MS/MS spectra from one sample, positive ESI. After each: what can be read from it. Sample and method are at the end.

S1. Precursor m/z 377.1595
74.097:100 157.101:68[C12H13+] 159.081:56[C11H11O+] 197.096:66[C14H13O+ (loss of C6H12O6)] 199.112:60[C14H15O+ (loss of C6H10O6)] 201.092:56[C13H13O2+ (loss of C7H12O5)] 211.112:55[C15H15O+ (loss of C5H10O6)] 225.091:59[C15H13O2+ (loss of C5H12O5)] 227.107:54[C15H15O2+ (loss of C5H10O5)] 229.123:55[C15H17O2+ (loss of C5H8O5)] 243.101:59 257.080:63 257.116:61 271.097:72[C16H15O4+ (loss of C4H10O3)] 271.133:64[C17H19O3+ (loss of C3H6O4)] 299.129:83[C18H19O4+ (loss of C2H6O3)] 345.097:59 345.148:76
Annotation: The ion is C20H25O7+. Eluted at 4.4 min.

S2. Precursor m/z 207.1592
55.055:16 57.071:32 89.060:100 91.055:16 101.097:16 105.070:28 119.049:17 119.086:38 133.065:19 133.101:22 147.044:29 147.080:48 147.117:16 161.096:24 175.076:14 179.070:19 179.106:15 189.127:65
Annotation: [M+H]+ of C10H22O4; probably Triethylene glycol monobutyl ether, CCCCOCCOCCOCCO or a near isomer. Eluted at 4.4 min.

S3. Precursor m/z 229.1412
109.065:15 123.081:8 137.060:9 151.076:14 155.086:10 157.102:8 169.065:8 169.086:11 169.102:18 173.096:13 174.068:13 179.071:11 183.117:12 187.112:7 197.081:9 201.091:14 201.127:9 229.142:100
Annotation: The ion is C10H22NaO4+. Another ion of the same compound would help confirm this. Eluted at 4.4 min.

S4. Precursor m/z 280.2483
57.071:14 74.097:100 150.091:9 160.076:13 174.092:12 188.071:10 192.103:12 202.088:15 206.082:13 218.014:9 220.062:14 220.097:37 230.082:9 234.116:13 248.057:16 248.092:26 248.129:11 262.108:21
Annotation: By mass alone: 74.097 C4H12N+. Eluted at 4.4 min.

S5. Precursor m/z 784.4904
73.066:3 74.097:2 87.045:18[C4H7O2+] 89.060:100[C4H9O2+ from *CCOCCO] 107.071:2 113.060:2 117.091:1 130.087:2 131.071:4 133.086:38[C6H13O3+ from *CCOCCOCCO] 175.096:2 177.112:8[C8H17O4+ from *CCOCCOCCOCCO] 210.075:1 221.137:1 303.347:3 427.231:1 568.238:1 586.101:1
Annotation: Likely HO-PEG17-OH, OCCOCCOCCOCCOCCOCCOCCOCCOCCOCCOCCOCCOCCOCCOCCOCCOCCO (C34H70O18, [M+NH4]+). Class: Organooxygen compounds. Eluted at 4.4 min.
Ranked candidates for C34H70O18 [M+NH4]+: 87% HO-PEG17-OH, OCCOCCOCCOCCOCCOCCOCCOCCOCCOCCOCCOCCOCCOCCOCCOCCOCCO | 13% something else

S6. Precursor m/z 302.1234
113.060:5[C6H9O2+ (loss of C7H11NO5)] 123.044:10[C7H7O2+ (loss of C6H13NO5)] 136.076:4 141.055:8[C7H9O3+ (loss of C6H11NO4)] 148.040:4 166.050:12[C8H8NO3+ (loss of C5H12O4)] 176.035:4 180.066:5[C9H10NO3+ (loss of C4H10O4)] 182.082:4 183.065:6[C9H11O4+ (loss of C4H9NO3)] 194.045:4 196.097:4[C10H14NO3+ (loss of C3H6O4)] 198.076:7[C9H12NO4+ (loss of C4H8O3)] 208.061:100[C10H10NO4+ (loss of C3H10O3)] 226.071:17[C10H12NO5+ (loss of C3H8O2)] 240.087:10[C11H14NO5+ (loss of C2H6O2)] 252.122:4 270.097:15[C12H16NO6+ (loss of CH4O)]
Annotation: Likely formula C13H19NO7 ([M+H]+, ion C13H20NO7+). Eluted at 4.5 min.

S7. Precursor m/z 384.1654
57.071:7[C4H9+] 74.097:100[C4H12N+] 95.049:6[C6H7O+] 119.086:6[C9H11+] 151.076:6[C9H11O2+] 189.091:6[C12H13O2+ (loss of C6H13NO6)] 196.097:6[C10H14NO3+ (loss of C8H12O5)] 199.112:6[C14H15O+ (loss of C4H11NO7)] 215.107:8[C14H15O2+ (loss of C4H11NO6)] 246.115:7 260.094:6 274.110:7 292.118:7[C15H18NO5+ (loss of C3H8O3)] 303.122:6 321.133:7 324.145:11[C16H22NO6+ (loss of C2H4O2)] 349.128:6[C18H21O7+ (loss of H2O + NH3)] 367.137:6
Annotation: Best ion formula, uncertain: C18H26NO8+. Eluted at 4.5 min.

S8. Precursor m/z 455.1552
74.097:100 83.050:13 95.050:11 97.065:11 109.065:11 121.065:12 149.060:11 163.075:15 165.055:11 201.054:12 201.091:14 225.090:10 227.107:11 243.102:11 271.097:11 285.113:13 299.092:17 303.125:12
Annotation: By mass alone: 121.065 C8H9O+, 109.065 C7H9O+, 97.065 C6H9O+, 95.050 C6H7O+, 83.050 C5H7O+, 74.097 C4H12N+. Eluted at 4.5 min.

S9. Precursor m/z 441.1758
74.097:100 75.100:16 83.050:13[C5H7O+] 95.050:13[C6H7O+] 109.065:12[C7H9O+] 153.055:13[C8H9O3+] 159.080:12[C11H11O+] 163.075:14 175.075:14[C11H11O2+] 185.096:13[C13H13O+] 187.075:13[C12H11O2+] 213.091:14[C14H13O2+] 215.070:13 217.086:13[C13H13O3+] 229.085:18 233.079:12 257.117:13 441.179:27[C21H29O10+ precursor]
Annotation: Likely formula C21H28O10 ([M+H]+, ion C21H29O10+). A better scan would help confirm this. Eluted at 4.5 min.

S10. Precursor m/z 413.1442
74.097:100 83.050:17[C5H7O+] 95.050:17[C6H7O+] 109.065:17[C7H9O+] 135.081:17[C9H11O+] 159.081:20[C11H11O+] 173.096:19[C12H13O+] 177.091:17[C11H13O2+] 187.076:21[C12H11O2+] 201.092:22[C13H13O2+] 229.085:20 243.102:18[C15H15O3+ (loss of C4H10O7)] 247.098:19 257.082:17 285.113:17[C17H17O4+ (loss of C2H8O6)] 289.106:21 317.102:18[C17H17O6+ (loss of C2H8O4)] 317.139:17[C18H21O5+ (loss of CH4O5)]
Annotation: Best ion formula, uncertain: C19H25O10+. Eluted at 4.5 min.

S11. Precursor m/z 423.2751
73.029:18[C3H5O2+] 74.097:15 80.055:14 87.045:13[C4H7O2+] 89.060:100 102.068:15 124.081:6 133.086:45 157.101:7[C12H13+] 177.112:12 207.976:7 215.107:7[C14H15O2+] 227.107:6[C15H15O2+ (loss of C9H24O4)] 239.107:7 243.101:9 285.115:7 299.129:6 331.122:7
Annotation: Best ion formula, uncertain: C24H39O6+. Eluted at 4.6 min.

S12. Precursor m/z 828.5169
68.011:2 73.065:3 74.097:2 87.045:22[C4H7O2+] 89.060:100[C4H9O2+] 117.091:2 118.060:2 130.087:2 131.071:4 133.086:43[C6H13O3+] 177.113:9[C8H17O4+] 179.876:2 485.755:2 659.946:2 816.877:2
Annotation: Tentatively OCCOCCOCCOCCOCCOCCOCCOCCOCCOCCOCCOCCOCCOCCOCCOCCOCCOCCO (C36H74O19, [M+NH4]+). Class: Organooxygen compounds. Eluted at 4.6 min.
Ranked candidates for C36H74O19 [M+NH4]+: 70% OCCOCCOCCOCCOCCOCCOCCOCCOCCOCCOCCOCCOCCOCCOCCOCCOCCOCCO | 30% something else

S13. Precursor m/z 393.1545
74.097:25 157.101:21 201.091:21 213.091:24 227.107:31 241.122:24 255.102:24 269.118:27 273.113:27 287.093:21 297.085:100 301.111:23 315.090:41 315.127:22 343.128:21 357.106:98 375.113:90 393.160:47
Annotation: Likely formula C20H24O8 ([M+H]+, ion C20H25O8+). Eluted at 4.6 min.

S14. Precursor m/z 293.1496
55.019:28[C3H3O+] 105.070:100[C8H9+ (loss of C7H12N2O4)] 122.097:61[C8H12N+ (loss of C7H9NO4)] 130.050:66[C5H8NO3+ (loss of C10H13NO)] 140.034:26[C6H6NO3+ (loss of C9H15NO)] 145.101:20[C11H13+ (loss of C4H8N2O4)] 159.081:23[C11H11O+ (loss of C4H10N2O3)] 172.061:89[C7H10NO4+ (loss of C8H11N)] 173.060:19[C11H9O2+ (loss of C4H12N2O2)] 173.096:30[C12H13O+ (loss of C3H8N2O3)] 187.075:23[C12H11O2+ (loss of C3H10N2O2)] 187.112:24[C13H15O+ (loss of C2H6N2O3)] 205.061:19[C10H9N2O3+ (loss of C5H12O)] 205.086:21[C12H13O3+ (loss of C3H8N2O)] 215.107:21[C14H15O2+ (loss of CH6N2O2)] 219.076:20 233.079:24 233.115:22
Annotation: Likely formula C15H20N2O4 ([M+H]+, ion C15H21N2O4+). Eluted at 4.6 min.

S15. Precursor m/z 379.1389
157.101:50[C12H13+] 171.117:44[C13H15+] 185.096:47[C13H13O+ (loss of C6H10O7)] 187.075:53[C12H11O2+ (loss of C7H12O6)] 199.112:43[C14H15O+ (loss of C5H8O7)] 201.092:42[C13H13O2+ (loss of C6H10O6)] 213.091:63[C14H13O2+ (loss of C5H10O6)] 217.085:43 227.070:45 227.107:51[C15H15O2+ (loss of C4H8O6)] 245.116:41 255.101:41[C16H15O3+ (loss of C3H8O5)] 259.097:52[C15H15O4+ (loss of C4H8O4)] 273.113:59[C16H17O4+ (loss of C3H6O4)] 301.108:56[C17H17O5+ (loss of C2H6O3)] 319.120:41 347.117:62 379.138:100[C19H23O8+ precursor]
Annotation: Likely formula C19H22O8 ([M+H]+, ion C19H23O8+). Eluted at 4.6 min.

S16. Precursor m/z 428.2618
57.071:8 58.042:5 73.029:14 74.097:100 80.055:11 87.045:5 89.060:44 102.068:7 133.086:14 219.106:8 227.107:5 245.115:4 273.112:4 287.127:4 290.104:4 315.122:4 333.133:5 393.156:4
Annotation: By mass alone: 133.086 C6H13O3+, 89.060 C4H9O2+, 74.097 C4H12N+, 73.029 C3H5O2+. Possible markers: 89.060 (polyethylene glycol unit). Eluted at 4.7 min.

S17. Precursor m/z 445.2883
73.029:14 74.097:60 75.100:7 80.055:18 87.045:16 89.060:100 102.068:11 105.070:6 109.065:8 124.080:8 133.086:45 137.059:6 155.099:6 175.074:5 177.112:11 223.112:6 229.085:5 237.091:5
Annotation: By mass alone: 133.086 C6H13O3+, 109.065 C7H9O+, 105.070 C8H9+, 89.060 C4H9O2+, 87.045 C4H7O2+, 74.097 C4H12N+, 73.029 C3H5O2+. Possible markers: 133.086 (polyethylene glycol unit), 89.060 (polyethylene glycol unit). Eluted at 4.7 min.

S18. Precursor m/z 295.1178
119.086:48[C9H11+ (loss of C6H8O6)] 133.102:44[C10H13+ (loss of C5H6O6)] 145.101:36[C11H13+ (loss of C4H6O6)] 147.081:78[C10H11O+ (loss of C5H8O5)] 161.060:52[C10H9O2+ (loss of C5H10O4)] 161.096:78[C11H13O+ (loss of C4H6O5)] 165.091:42[C10H13O2+ (loss of C5H6O4)] 173.096:37[C12H13O+ (loss of C3H6O5)] 175.075:100[C11H11O2+ (loss of C4H8O4)] 175.112:53[C12H15O+ (loss of C3H4O5)] 189.091:98[C12H13O2+ (loss of C3H6O4)] 203.070:52 203.106:52 207.100:41 217.086:93[C13H13O3+ (loss of C2H6O3)] 217.122:43[C14H17O2+ (loss of CH2O4)] 235.095:83 295.115:57[C15H19O6+ precursor]
Annotation: Likely formula C15H18O6 ([M+H]+, ion C15H19O6+). Eluted at 4.7 min.

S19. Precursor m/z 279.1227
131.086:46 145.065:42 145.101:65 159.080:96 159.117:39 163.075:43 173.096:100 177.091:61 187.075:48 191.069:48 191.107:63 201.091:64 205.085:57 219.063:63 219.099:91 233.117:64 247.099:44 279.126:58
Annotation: Losses from the precursor: CH2O2 to 233.117. By mass alone: 173.096 C12H13O+, 159.080 C11H11O+, 145.101 C11H13+, 145.065 C10H9O+, 131.086 C10H11+. Eluted at 4.7 min.

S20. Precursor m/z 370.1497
57.071:8[C4H9+] 74.097:100[C4H12N+] 95.050:5[C6H7O+] 121.065:6[C8H9O+] 135.081:6[C9H11O+] 137.060:6[C8H9O2+] 140.107:6[C8H14NO+] 143.026:11 167.071:5[C9H11O3+] 219.213:7 229.123:5[C15H17O2+ (loss of C2H7NO6)] 232.100:7 275.127:6 278.104:9[C14H16NO5+ (loss of C3H8O3)] 292.121:7 306.098:6[C15H16NO6+ (loss of C2H8O2)] 335.150:6 338.124:10[C16H20NO7+ (loss of CH4O)]
Annotation: Best ion formula, uncertain: C17H24NO8+. Eluted at 4.7 min.

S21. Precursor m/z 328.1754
74.097:13[C4H12N+] 194.118:24[C11H16NO2+ (loss of C5H10O4)] 204.103:4 208.097:6[C11H14NO3+ (loss of C5H12O3)] 210.112:5[C11H16NO3+ (loss of C5H10O3)] 218.117:7 222.113:100[C12H16NO3+ (loss of C4H10O3)] 236.092:6 236.128:10 246.112:6 250.143:4 264.123:27[C14H18NO4+ (loss of C2H8O2)] 268.120:4 268.154:44[C14H22NO4+ (loss of C2H4O2)] 278.138:8 296.116:6 296.149:97[C15H22NO5+ (loss of CH4O)] 328.175:7[C16H26NO6+ precursor]
Annotation: Likely formula C16H25NO6 ([M+H]+, ion C16H26NO6+). Eluted at 4.7 min.

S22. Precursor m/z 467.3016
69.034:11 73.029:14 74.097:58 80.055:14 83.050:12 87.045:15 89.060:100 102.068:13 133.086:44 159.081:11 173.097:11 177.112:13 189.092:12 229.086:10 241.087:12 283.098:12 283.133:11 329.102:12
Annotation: By mass alone: 133.086 C6H13O3+, 89.060 C4H9O2+, 87.045 C4H7O2+, 83.050 C5H7O+, 74.097 C4H12N+. Possible markers: 133.086 (polyethylene glycol unit), 89.060 (polyethylene glycol unit). Eluted at 4.8 min.

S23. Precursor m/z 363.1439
157.102:29[C12H13+] 171.117:27[C13H15+ (loss of C6H8O7)] 187.112:27[C13H15O+ (loss of C6H8O6)] 197.097:30[C14H13O+ (loss of C5H10O6)] 201.091:36[C13H13O2+ (loss of C6H10O5)] 211.112:40[C15H15O+ (loss of C4H8O6)] 215.107:34[C14H15O2+ (loss of C5H8O5)] 225.092:31[C15H13O2+ (loss of C4H10O5)] 229.121:31 239.107:30[C16H15O2+ (loss of C3H8O5)] 243.101:45 257.118:40[C16H17O3+ (loss of C3H6O4)] 260.110:100 285.114:41[C17H17O4+ (loss of C2H6O3)] 302.133:80 303.125:36 331.124:28 363.145:75[C19H23O7+ precursor]
Annotation: The ion is C19H23O7+. Eluted at 4.8 min.

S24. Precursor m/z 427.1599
74.097:100 75.100:14 83.050:15[C5H7O+] 109.065:21[C7H9O+] 121.065:14[C8H9O+] 135.081:14[C9H11O+] 159.080:18[C11H11O+] 173.096:19[C12H13O+] 175.076:16[C11H11O2+] 177.092:14[C11H13O2+] 213.092:14[C14H13O2+] 215.107:14[C14H15O2+] 217.086:15[C13H13O3+] 229.086:15[C14H13O3+ (loss of C6H14O7)] 271.097:15 285.112:14 289.108:14[C16H17O5+ (loss of C4H10O5)] 303.124:15[C17H19O5+ (loss of C3H8O5)]
Annotation: Best ion formula, uncertain: C20H27O10+. Eluted at 4.8 min.

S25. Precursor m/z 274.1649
81.070:4 95.086:8[C7H11+ (loss of C6H13NO5)] 123.081:7[C8H11O+ (loss of C5H13NO4)] 126.092:58[C7H12NO+ (loss of C6H12O4)] 140.107:3 150.091:2 151.075:24 155.107:4[C9H15O2+ (loss of C4H9NO3)] 158.118:14[C8H16NO2+ (loss of C5H8O3)] 168.102:28[C9H14NO2+ (loss of C4H10O3)] 182.118:2 200.128:100[C10H18NO3+ (loss of C3H6O2)] 210.113:2 214.090:2 232.154:2 242.049:2 242.139:11[C12H20NO4+ (loss of CH4O)] 256.097:2
Annotation: Likely formula C13H23NO5 ([M+H]+, ion C13H24NO5+). Eluted at 4.8 min.

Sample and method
Source given for the study: environmental samples
MS platform: Q Exactive HF
Preparation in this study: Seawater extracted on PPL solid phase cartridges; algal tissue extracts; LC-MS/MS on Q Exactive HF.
Sample metadata: material: seawater dissolved organic matter; setting: kelp forest site 1; extract: PPL solid phase extraction; water position: Mid_water
Title: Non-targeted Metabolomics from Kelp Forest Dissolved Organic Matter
